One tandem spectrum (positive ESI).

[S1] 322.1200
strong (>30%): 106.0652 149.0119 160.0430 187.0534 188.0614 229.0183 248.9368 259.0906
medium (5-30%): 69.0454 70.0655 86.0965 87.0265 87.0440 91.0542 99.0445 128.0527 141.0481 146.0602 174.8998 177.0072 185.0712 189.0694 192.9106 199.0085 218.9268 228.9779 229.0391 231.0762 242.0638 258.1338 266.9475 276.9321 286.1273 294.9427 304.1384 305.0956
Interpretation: Formula candidates: C15H20N3O3S+ (score 0.09, explains 62%). Small ions: 106.0652 C7H8N+, 91.0542 C7H7+, 87.0440 C4H7O2+, 86.0965 C5H12N+, 70.0655 C4H8N+, 69.0454 C3H5N2+. Retention 0.7 min.

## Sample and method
Organism: Homo sapiens
Acquired on: Q Exactive
Material: feces
Extract: ethanol-water (9:1)
Method: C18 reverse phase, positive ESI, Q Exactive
Time: day 4
Tags: SEED, untargeted metabolomics, fecal
